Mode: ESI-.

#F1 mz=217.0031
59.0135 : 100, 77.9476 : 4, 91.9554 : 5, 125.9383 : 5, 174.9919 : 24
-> Losses from the precursor: C2H2O to 174.9919. Ranked ion formulas (unconfirmed): C4H11O6P2- 0.21. tR 17.1 min. CE 35.

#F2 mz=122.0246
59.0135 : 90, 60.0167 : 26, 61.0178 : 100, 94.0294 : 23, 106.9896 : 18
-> Ion C6H4NO2-, likely [M-H]- of C6H5NO2; structure open. tR 17.0 min. CE 35.

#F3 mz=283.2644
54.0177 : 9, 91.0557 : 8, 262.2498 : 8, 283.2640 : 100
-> Best ion formula, uncertain: C18H35O2-. tR 17.0 min. CE 35.

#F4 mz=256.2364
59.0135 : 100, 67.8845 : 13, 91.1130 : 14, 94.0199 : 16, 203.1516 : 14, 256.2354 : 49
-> Ion C16H31O2-, likely [M-H]- of C16H32O2; structure open. What was isolated is the M+1 isotope of that ion. tR 17.1 min. CE 35.

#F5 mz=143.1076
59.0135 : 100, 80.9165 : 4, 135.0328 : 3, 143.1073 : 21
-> Ion C8H15O2-, likely [M-H]- of C8H16O2; structure open. tR 17.0 min. CE 35.
Annotated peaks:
  143.1073 precursor
  59.0135 C2H3O2-
Candidates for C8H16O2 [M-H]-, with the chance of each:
  Hexyl acetate, CCCCCCOC(C)=O, p=0.25
  not listed, p=0.75

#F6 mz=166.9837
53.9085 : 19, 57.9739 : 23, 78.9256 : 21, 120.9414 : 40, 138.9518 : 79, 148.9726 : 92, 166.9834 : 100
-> Losses from the precursor: H2O to 148.9726, C2H4 to 138.9518, C2H6O to 120.9414. tR 17.0 min. CE 35.

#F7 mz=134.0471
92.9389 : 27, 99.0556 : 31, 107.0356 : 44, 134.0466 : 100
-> Ion formula C5H4N5-; adduct and structure open. tR 17.0 min. CE 35.

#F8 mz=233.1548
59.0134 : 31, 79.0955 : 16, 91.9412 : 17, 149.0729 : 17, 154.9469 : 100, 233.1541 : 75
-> Best ion formula, uncertain: C15H21O2-. Much of the strong signal is not assigned to this ion. tR 17.0 min. CE 35.

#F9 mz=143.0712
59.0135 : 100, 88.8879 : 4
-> Ion C7H11O3-, likely [M-H]- of C7H12O3; structure open. The spectrum may be mixed. tR 17.0 min. CE 35.
Annotated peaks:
  59.0135 C2H3O2-

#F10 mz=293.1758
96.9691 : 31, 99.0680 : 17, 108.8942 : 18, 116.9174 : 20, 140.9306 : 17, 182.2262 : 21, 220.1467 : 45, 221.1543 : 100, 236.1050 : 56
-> Ion formula C17H25O4-; adduct and structure open. A better scan would help confirm this. tR 17.1 min. CE 35.
Annotated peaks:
  236.1050 C13H16O4-•
  221.1543 C14H21O2-
  220.1467 C14H20O2-•

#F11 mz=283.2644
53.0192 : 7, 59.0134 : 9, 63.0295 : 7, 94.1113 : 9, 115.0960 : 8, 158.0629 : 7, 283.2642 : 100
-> Best ion formula, uncertain: C18H35O2-. tR 17.0 min. CE 35.

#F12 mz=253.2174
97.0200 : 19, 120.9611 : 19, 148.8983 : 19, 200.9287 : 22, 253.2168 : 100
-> Best ion formula, uncertain: C16H29O2-. tR 17.0 min. CE 35.

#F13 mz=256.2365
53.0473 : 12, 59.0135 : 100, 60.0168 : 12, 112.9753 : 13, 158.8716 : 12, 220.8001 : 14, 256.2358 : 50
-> Ion formula C16H31O2-; adduct and structure open. What was isolated is the M+1 isotope of that ion. tR 17.0 min. CE 35.

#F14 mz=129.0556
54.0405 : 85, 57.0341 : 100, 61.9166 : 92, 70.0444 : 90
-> Ion formula C6H9O3-; adduct and structure open. Much of the strong signal is not assigned to this ion. tR 17.0 min. CE 35.

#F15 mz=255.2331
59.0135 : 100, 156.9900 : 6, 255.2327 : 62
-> Ion C16H31O2-, likely [M-H]- of C16H32O2; structure open. tR 17.0 min. CE 35.
Annotated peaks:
  255.2327 precursor
  59.0135 C2H3O2-
Candidates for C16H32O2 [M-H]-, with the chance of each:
  Tetradecyl acetate, CCCCCCCCCCCCCCOC(C)=O, p=0.14
  tetradecan-2-yl acetate, CCCCCCCCCCCCC(C)OC(C)=O, p=0.03
  tetradecan-5-yl acetate, CCCCCCCCCC(CCCC)OC(C)=O, p=0.03
  not listed, p=0.80

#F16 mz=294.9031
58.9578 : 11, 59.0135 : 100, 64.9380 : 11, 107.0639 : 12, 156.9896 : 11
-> Probably not a sample metabolite as such: salt cluster ion, C4H6O8ClK2-. A better scan would help confirm this. tR 17.1 min. CE 35.

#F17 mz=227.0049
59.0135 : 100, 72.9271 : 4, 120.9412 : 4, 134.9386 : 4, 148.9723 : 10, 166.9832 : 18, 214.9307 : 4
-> Losses from the precursor: C2H4O2 to 166.9832. Ranked ion formulas (unconfirmed): C6H11O5S2- 0.61. The first would be C6H12O5S2 as [M-H]-. Assuming C6H11O5S2-: fragment formulas: 166.9832 C4H7O3S2-, 148.9723 C4H5O2S2-, 59.0135 C2H3O2-. tR 17.1 min. CE 35.

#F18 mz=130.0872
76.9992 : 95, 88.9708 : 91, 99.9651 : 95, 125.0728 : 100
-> Best ion formula, uncertain: C6H12NO2-. Much of the strong signal is not assigned to this ion. tR 17.0 min. CE 35.

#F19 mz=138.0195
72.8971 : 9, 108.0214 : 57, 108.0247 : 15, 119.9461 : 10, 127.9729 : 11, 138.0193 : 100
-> Ion C6H4NO3-, likely [M-H]- of C6H5NO3; structure open. tR 17.0 min. CE 35.

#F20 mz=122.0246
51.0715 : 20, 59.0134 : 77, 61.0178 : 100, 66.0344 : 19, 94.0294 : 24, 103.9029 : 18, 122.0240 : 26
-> Best ion formula, uncertain: C6H4NO2-. A better scan would help confirm this. tR 17.1 min. CE 35.

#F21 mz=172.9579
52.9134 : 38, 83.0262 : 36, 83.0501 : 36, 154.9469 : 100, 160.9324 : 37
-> Reads as inorganic or metal-containing ion. tR 17.1 min. CE 35.

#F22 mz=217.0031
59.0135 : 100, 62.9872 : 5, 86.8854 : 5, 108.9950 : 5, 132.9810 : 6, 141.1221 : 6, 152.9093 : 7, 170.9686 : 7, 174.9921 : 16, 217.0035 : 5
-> Losses from the precursor: C2H2O to 174.9921. Ranked ion formulas (unconfirmed): C4H11O6P2- 0.10. tR 17.0 min. CE 35.

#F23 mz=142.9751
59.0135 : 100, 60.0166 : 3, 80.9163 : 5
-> Best ion formula, uncertain: C2H4ClO5-. Another ion of the same compound would help confirm this. The spectrum may be mixed. tR 17.0 min. CE 35.

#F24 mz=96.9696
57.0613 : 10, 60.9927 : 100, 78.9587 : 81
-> Ion CH2ClO3-, likely [M-H]- of CH3ClO3; structure open. A better scan would help confirm this. tR 17.1 min. CE 35.
Annotated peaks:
  78.9587 CClO2-
  60.9927 CHO3-
Candidates, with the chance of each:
  chloromethanetriol, OC(O)(O)Cl as [M-H]-, p=0.28
  Carbonic acid, O=C(O)O as [M+Cl]-, p=0.08
  not listed, p=0.64

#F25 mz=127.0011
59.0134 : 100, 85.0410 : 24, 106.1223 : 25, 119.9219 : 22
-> Ion C3H4NaO4-, likely [M+Na-2H]- of C3H6O4; structure open. Another ion of the same compound would help confirm this. tR 17.0 min. CE 35.
Annotated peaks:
  59.0134 C2H3O2-

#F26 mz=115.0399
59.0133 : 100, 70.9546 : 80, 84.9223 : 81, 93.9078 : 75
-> Best ion formula, uncertain: C5H7O3-. Much of the strong signal is not assigned to this ion. The spectrum may be mixed. tR 17.0 min. CE 35.

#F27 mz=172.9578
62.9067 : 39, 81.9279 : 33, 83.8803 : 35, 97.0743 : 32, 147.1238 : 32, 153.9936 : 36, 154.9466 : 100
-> Reads as inorganic or metal-containing ion. tR 17.0 min. CE 35.

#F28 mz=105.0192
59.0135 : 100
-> Best ion formula, uncertain: C3H5O4-. tR 17.0 min. CE 35.
Annotated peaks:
  59.0135 C2H3O2-

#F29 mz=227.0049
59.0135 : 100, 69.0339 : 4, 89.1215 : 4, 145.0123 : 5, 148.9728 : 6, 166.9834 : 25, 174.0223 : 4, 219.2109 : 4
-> Losses from the precursor: C2H4O2 to 166.9834. Ranked ion formulas (unconfirmed): C6H11O5S2- 0.52. The first would be C6H12O5S2 as [M-H]-. Assuming C6H11O5S2-: fragment formulas: 166.9834 C4H7O3S2-, 148.9728 C4H5O2S2-, 69.0339 C4H5O-, 59.0135 C2H3O2-. tR 17.0 min. CE 35.

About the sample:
Sample origin: Vibrio cholerae
Acquired on: Thermo Fusion Orbitrap
Material: bacterial cells
Strain: N16961 background
Method: hilic neg
Sample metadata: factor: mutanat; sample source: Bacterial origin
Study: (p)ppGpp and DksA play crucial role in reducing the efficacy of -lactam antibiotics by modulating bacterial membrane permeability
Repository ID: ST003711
